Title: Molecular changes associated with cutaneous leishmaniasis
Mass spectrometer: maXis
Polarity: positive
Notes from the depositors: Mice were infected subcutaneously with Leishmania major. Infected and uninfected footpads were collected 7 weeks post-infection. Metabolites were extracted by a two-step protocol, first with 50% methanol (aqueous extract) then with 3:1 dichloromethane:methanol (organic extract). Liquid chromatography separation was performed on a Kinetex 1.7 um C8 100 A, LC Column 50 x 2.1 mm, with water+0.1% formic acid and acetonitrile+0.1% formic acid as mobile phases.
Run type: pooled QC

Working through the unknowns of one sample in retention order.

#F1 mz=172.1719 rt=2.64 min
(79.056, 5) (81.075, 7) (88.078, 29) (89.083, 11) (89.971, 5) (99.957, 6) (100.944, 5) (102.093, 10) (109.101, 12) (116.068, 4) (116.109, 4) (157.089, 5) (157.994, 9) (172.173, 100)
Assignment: Losses from the precursor: C4H8 to 116.109. No confident formula. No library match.

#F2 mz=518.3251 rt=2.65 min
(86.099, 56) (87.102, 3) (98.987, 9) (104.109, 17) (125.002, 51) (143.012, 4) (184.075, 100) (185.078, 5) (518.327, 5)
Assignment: C26H49NO7P+; most likely C26H48NO7P as [M+H]+. No structure assigned. Likely class: Glycerophospholipids.

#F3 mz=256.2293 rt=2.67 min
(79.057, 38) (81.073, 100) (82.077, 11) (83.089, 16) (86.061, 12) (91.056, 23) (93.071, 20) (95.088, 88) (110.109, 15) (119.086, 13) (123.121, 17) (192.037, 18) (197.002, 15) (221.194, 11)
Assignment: Best ion formula, uncertain: C15H30NO2+. This scan alone may not settle the call. Some main peaks are unassigned, so the spectrum may be mixed.

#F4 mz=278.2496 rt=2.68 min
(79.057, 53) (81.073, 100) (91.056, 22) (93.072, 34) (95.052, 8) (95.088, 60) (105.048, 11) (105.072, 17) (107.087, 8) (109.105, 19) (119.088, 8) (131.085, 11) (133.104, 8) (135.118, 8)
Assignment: Ion formula C18H32NO+; adduct and structure open. Some main peaks are unassigned, so the spectrum may be mixed.

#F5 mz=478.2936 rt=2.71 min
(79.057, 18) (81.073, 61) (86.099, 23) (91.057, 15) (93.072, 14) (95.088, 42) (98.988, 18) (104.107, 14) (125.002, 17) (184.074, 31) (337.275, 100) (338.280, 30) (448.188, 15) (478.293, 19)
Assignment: Best ion formula, uncertain: C23H45NO7P+.

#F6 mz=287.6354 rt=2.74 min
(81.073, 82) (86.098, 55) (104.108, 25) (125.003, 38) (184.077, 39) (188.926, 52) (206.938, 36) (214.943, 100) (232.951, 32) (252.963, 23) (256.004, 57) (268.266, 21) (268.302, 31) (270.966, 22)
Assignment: No confident formula. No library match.

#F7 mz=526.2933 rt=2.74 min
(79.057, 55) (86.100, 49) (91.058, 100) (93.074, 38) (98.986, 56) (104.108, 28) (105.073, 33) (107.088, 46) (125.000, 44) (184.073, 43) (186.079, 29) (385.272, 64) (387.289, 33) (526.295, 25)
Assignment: Losses from the precursor: C2H8NO4P to 385.272. No confident formula. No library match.

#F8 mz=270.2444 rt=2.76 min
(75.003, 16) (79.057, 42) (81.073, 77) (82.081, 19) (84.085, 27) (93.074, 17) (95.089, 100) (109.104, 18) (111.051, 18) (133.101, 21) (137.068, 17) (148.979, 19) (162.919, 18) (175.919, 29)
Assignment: Best ion formula, uncertain: C16H32NO2+. This scan alone may not settle the call. Some main peaks are unassigned, so the spectrum may be mixed.

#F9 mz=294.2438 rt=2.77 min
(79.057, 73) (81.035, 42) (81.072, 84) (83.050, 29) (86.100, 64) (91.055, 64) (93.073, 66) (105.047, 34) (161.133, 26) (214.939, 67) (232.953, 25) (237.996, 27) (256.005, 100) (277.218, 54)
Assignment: Best ion formula, uncertain: C18H32NO2+. Some main peaks are unassigned, so the spectrum may be mixed.

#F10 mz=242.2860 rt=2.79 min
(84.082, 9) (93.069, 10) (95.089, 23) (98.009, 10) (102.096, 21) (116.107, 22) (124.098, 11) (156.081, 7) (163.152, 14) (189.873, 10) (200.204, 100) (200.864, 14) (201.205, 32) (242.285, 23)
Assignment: Best ion formula, uncertain: C16H36N+. This scan alone may not settle the call. Some main peaks are unassigned, so the spectrum may be mixed.

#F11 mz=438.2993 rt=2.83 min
(79.056, 19) [C6H7+] (81.072, 40) (84.082, 17) [C5H10N+] (93.072, 20) (95.088, 62) (98.986, 20) (109.103, 23) [C8H13+] (125.002, 16) (184.075, 47) (266.285, 100) [C18H36N+] (267.294, 44) (284.298, 38) (376.259, 19) [C19H39NO4P+] (438.298, 50) [C21H45NO6P+ precursor]
Assignment: Ion formula C21H45NO6P+; adduct and structure open. This scan alone may not settle the call.

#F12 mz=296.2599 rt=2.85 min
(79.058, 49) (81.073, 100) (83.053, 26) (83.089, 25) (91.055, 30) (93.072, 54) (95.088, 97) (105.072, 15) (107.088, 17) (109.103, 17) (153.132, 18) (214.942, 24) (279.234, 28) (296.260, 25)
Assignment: Best ion formula, uncertain: C18H34NO2+. This scan alone may not settle the call. Some main peaks are unassigned, so the spectrum may be mixed.

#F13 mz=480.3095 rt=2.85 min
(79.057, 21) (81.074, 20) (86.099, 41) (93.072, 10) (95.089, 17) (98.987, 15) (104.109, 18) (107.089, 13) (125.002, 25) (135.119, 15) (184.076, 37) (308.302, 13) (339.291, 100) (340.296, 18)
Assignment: Ion formula C23H47NO7P+; adduct and structure open. This scan alone may not settle the call.

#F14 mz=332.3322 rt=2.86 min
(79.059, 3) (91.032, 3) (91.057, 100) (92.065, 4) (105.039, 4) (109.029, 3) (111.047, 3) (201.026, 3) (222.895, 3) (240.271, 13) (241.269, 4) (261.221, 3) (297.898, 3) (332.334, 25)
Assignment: Best ion formula, uncertain: C23H42N+. This scan alone may not settle the call. Some main peaks are unassigned, so the spectrum may be mixed.

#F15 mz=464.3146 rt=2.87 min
(81.071, 16) [C6H9+] (83.088, 5) (84.083, 20) (91.056, 9) (95.090, 11) (98.987, 21) (123.081, 5) [C8H11O+] (155.012, 9) (292.303, 100) [C20H38N+] (293.308, 7) (310.311, 15) [C20H40NO+] (390.273, 6) (446.316, 6) (464.313, 11) [C23H47NO6P+ precursor]
Assignment: A weak lead: LPE O-18:2, C23H46NO6P, [M+H]+.

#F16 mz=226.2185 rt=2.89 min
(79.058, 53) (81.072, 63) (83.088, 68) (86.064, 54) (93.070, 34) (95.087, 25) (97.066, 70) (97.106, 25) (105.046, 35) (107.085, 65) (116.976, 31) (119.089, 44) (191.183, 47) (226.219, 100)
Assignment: Best ion formula, uncertain: C14H28NO+. This spectrum alone may not be enough to confirm it. Some main peaks are unassigned, so the spectrum may be mixed.

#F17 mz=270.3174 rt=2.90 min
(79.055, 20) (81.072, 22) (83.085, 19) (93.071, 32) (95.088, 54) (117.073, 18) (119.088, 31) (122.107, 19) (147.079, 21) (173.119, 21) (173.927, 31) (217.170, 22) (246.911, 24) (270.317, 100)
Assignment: No confident formula. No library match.

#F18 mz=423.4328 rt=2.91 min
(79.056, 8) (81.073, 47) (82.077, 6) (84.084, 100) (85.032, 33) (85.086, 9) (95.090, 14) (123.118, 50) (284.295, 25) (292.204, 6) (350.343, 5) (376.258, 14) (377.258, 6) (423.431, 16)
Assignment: Best ion formula, uncertain: C27H55N2O+. This scan alone may not settle the call. Some main peaks are unassigned, so the spectrum may be mixed.

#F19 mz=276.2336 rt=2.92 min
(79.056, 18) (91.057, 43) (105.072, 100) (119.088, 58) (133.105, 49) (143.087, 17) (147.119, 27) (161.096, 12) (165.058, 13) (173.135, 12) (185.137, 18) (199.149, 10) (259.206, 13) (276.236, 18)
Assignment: Losses from the precursor: NH3 to 259.206. No confident formula. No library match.

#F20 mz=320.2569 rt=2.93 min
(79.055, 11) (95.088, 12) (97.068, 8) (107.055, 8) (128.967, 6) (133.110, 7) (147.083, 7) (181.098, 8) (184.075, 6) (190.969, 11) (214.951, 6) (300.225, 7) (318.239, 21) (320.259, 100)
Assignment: Best ion formula, uncertain: C20H34NO2+.

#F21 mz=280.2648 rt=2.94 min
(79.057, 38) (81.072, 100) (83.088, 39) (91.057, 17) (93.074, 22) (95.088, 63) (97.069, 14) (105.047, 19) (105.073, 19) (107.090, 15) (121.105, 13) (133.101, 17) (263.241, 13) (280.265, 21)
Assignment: Best ion formula, uncertain: C18H34NO+. This scan alone may not settle the call. Some main peaks are unassigned, so the spectrum may be mixed.

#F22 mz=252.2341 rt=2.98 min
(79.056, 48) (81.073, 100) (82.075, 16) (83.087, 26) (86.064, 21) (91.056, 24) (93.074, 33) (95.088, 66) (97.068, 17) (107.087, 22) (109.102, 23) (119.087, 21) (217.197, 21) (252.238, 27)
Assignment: Best ion formula, uncertain: C16H30NO+. Some main peaks are unassigned, so the spectrum may be mixed.

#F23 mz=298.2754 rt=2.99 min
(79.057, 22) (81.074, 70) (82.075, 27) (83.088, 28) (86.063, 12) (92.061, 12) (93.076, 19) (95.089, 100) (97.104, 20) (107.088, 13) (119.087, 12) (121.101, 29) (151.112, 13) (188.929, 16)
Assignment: Best ion formula, uncertain: C18H36NO2+. This scan alone may not settle the call. Some main peaks are unassigned, so the spectrum may be mixed.

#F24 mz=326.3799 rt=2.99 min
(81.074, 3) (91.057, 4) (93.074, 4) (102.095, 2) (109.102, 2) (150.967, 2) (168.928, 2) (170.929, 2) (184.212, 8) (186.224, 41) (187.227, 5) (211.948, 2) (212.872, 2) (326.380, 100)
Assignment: Best ion formula, uncertain: C22H48N+.

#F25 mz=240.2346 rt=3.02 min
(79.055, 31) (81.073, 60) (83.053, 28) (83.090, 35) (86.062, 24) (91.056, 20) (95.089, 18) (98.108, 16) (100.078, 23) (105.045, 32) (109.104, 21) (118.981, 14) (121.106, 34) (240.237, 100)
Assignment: No confident formula. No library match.

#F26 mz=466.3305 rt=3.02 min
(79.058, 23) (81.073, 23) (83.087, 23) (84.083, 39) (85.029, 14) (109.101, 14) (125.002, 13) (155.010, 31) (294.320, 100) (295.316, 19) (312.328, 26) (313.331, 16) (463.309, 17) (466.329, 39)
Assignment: Ion formula C23H49NO6P+; adduct and structure open.

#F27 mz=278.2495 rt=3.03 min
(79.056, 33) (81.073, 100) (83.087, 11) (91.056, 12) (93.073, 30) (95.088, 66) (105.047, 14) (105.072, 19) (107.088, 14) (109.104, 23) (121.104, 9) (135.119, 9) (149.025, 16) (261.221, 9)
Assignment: Ion formula C18H32NO+; adduct and structure open. Some main peaks are unassigned, so the spectrum may be mixed.

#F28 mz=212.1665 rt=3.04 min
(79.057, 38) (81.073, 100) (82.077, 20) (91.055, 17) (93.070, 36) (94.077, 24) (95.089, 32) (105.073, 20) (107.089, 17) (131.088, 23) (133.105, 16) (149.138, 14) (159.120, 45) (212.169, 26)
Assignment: Best ion formula, uncertain: C12H22NO2+. This scan alone may not settle the call. Some main peaks are unassigned, so the spectrum may be mixed.

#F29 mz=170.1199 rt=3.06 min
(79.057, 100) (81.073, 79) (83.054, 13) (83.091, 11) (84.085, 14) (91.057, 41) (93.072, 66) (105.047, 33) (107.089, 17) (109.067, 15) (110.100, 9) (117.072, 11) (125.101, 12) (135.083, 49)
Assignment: Losses from the precursor: H2O + NH3 to 135.083, C3H9NO2 to 79.057. No confident formula. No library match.
